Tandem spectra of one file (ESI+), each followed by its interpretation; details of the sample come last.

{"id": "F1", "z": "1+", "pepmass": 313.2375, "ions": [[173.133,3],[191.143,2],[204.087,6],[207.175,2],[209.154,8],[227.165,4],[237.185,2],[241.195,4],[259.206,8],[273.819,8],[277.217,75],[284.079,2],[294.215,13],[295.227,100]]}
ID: No formula scored well. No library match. RT = 1068 s

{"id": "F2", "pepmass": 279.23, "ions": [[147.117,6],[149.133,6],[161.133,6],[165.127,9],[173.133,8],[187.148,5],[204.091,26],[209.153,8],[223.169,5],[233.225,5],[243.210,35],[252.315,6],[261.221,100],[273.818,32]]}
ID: Small ions: 165.127 C11H17O+, 161.133 C12H17+, 147.117 C11H15+. No formula scored well. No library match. RT = 1184 s

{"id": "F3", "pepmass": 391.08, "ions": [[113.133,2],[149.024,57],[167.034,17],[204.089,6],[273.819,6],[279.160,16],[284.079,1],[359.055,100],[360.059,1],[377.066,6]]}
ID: No formula scored well. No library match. RT = 1193 s

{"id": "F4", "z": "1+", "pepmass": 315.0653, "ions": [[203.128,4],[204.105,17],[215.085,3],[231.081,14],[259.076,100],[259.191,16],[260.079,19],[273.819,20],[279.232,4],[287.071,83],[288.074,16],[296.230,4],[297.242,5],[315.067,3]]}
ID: No formula scored well. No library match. RT = 1286 s

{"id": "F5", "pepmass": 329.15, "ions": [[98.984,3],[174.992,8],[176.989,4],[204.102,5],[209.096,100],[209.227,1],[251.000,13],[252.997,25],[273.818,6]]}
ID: No formula scored well. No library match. RT = 1392 s

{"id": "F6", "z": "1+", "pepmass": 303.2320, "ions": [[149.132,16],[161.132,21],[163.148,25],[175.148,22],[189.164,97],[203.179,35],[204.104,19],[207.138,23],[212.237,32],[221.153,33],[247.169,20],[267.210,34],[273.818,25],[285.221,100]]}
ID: Small ions: 163.148 C12H19+, 161.132 C12H17+, 149.132 C11H17+. No formula scored well. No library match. RT = 1403 s

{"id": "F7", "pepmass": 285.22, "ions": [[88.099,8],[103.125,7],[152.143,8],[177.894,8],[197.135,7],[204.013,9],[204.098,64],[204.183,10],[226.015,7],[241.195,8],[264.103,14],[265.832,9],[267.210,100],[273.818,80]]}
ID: No formula scored well. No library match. RT = 1404 s

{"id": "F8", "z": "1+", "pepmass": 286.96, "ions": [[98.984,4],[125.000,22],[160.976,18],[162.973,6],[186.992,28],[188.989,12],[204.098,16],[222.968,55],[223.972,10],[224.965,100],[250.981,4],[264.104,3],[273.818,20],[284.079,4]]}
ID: Likely inorganic or metal-containing ion. RT = 1426 s

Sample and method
Organism listed for the study: Bacteria
Instrument: LTQ Orbitrap
Material: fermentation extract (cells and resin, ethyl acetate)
Strain: isolate KP018
Method: LTQ Orbitrap positive mode
Medium: ISP-2 broth with sea salt
Data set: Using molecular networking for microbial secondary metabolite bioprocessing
Tags: Actinomycetes, Bacillus
Repository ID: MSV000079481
